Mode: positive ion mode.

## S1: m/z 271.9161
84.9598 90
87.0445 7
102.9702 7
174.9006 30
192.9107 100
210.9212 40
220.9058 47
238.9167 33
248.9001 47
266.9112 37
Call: Likely inorganic or metal-containing ion. (p = 0.80). It comes off at 1.1 min.

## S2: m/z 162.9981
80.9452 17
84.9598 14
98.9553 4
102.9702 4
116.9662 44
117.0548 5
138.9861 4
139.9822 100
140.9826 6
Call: Likely inorganic or metal-containing ion. (p = 0.80). It comes off at 1.3 min.

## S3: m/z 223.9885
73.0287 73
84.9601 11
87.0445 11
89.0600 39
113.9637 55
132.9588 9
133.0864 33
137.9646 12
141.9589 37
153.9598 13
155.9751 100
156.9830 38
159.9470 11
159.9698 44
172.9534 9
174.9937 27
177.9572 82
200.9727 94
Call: Likely inorganic or metal-containing ion. (p = 0.80). It comes off at 1.3 min.

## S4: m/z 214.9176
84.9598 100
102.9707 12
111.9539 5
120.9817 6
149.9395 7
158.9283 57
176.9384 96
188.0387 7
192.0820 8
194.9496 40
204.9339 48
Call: Likely inorganic or metal-containing ion. (p = 0.80). It comes off at 1.1 min.

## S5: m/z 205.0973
55.9349 13
73.0286 4
84.9601 6
105.9348 6
116.0530 4
118.0649 4
128.9508 14
135.9454 6
144.0810 6 C10H10N+ loss of CH3NO2
146.0599 72 C9H8NO+ loss of C2H5NO
146.9617 7
159.0915 12 C10H11N2+ tryptophan immonium
163.9403 31
170.0598 4
181.9509 14
188.0705 100 C11H10NO2+ loss of NH3
189.0742 5
205.0980 12 C11H13N2O2+ (precursor)
Call: [M+H]+ of C11H12N2O2, probably Tryptophan, NC(Cc1c[nH]c2ccccc12)C(=O)O. Class: Indoles and derivatives. (p = 0.81). It comes off at 1.1 min.
Possible structures for C11H12N2O2 [M+H]+ (probability): Tryptophan, NC(Cc1c[nH]c2ccccc12)C(=O)O 0.81 | not listed 0.19

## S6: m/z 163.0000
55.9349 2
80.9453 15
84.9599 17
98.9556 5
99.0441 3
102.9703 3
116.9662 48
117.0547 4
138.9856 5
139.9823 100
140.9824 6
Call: Likely inorganic or metal-containing ion. (p = 0.80). It comes off at 1.1 min.

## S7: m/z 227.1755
55.0549 2
72.9371 2
83.0858 3
90.9771 2
100.1121 100 C6H14N+
101.1152 2
128.9508 8
146.9621 2
163.9403 21
181.9514 7
186.9558 3
203.9390 4
209.1651 31 C12H21N2O+ loss of H2O
227.1758 41 C12H23N2O2+ (precursor)
Call: Ion formula probably C12H23N2O2+. (p = 0.81). It comes off at 1.3 min.
Possible structures for C12H22N2O2 [M+H]+ (probability): 1,8-diazacyclotetradecane-2,7-dione, O=C1CCCCC(=O)NCCCCCCN1 0.42 | not listed 0.58

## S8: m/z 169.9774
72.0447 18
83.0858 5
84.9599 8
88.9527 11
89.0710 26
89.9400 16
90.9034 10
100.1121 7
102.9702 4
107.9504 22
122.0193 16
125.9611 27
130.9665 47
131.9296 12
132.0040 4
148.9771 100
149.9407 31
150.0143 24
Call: Likely inorganic or metal-containing ion. (p = 0.80). It comes off at 1.2 min.

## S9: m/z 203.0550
55.0547 6 C4H7+
57.9878 5
60.0448 8
69.0338 31 C4H5O+
83.0493 62 C5H7O+
84.9059 6
84.9598 23
86.0960 7
102.0914 12
111.0441 100 C6H7O2+ loss of C2H4O4
132.1018 7
139.0388 7 C7H7O3+ loss of CH2O2 + H2O
139.9824 9
175.0873 52
Call: Likely formula C8H10O6 ([M+H]+, ion C8H11O6+). (p = 0.74). It comes off at 1.2 min.

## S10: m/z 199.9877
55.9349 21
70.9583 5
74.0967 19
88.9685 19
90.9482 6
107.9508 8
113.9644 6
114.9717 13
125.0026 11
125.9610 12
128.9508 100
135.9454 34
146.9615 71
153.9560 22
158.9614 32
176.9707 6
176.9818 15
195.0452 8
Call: Likely inorganic or metal-containing ion. (p = 0.80). It comes off at 1.1 min.

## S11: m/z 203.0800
55.0548 8 C4H7+
60.0448 7 C2H6NO+
69.0338 14 C4H5O+
83.0494 64 C5H7O+
84.9599 12
93.0337 9 C6H5O+
94.8814 6
102.0914 15
111.0442 100 C6H7O2+ loss of C5H4N2
130.1373 6
139.0389 10
139.9824 14
161.0957 7
162.0074 7
173.0174 6
175.0869 90 C10H11N2O+ loss of CO
195.9629 6
203.0814 83 C11H11N2O2+ (precursor)
Call: Ion formula probably C11H11N2O2+. (p = 0.69). It comes off at 1.3 min.

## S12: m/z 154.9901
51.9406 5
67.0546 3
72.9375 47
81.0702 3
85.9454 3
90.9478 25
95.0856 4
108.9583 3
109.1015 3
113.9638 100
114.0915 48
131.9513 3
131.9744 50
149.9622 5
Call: Likely inorganic or metal-containing ion. (p = 0.80). It comes off at 1.1 min.

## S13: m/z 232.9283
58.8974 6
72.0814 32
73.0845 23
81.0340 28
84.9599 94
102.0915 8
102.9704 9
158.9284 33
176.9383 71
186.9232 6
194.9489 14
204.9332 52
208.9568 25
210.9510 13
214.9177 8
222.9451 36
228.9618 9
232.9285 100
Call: Likely inorganic or metal-containing ion. (p = 0.80). It comes off at 1.2 min.

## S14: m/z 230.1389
70.0656 12 C4H8N+
81.0701 95 C6H9+
84.9598 16
86.0965 69 C5H12N+
87.1000 6
98.0965 89 C6H12N+
114.0914 49 C6H12NO+
115.0390 17 C5H7O3+
115.0949 53
116.0707 94 C5H10NO2+
116.0972 35
117.0743 6
124.0392 4 C6H6NO2+
156.0655 12 C7H10NO3+ loss of C4H10O
174.0756 3
192.9114 15
210.9220 5
230.1391 100 C11H20NO4+ (precursor)
Call: Likely formula C11H19NO4 ([M+H]+, ion C11H20NO4+). Class: Carboxylic acids and derivatives. (p = 0.75). It comes off at 1.1 min.

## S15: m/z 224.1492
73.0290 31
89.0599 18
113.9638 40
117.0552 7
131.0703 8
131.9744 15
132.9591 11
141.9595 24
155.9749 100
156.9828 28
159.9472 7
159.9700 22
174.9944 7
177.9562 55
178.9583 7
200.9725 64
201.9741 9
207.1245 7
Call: Likely inorganic or metal-containing ion. (p = 0.80). It comes off at 1.3 min.

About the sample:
Source given for the study: environmental samples
MS platform: Q Exactive
Preparation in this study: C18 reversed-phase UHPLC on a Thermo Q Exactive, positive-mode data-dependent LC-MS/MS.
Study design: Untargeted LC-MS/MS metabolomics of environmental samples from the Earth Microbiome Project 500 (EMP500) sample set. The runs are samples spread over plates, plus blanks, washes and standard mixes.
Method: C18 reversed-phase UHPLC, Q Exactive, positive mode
Project: EMP 500 Metabolomics
MassIVE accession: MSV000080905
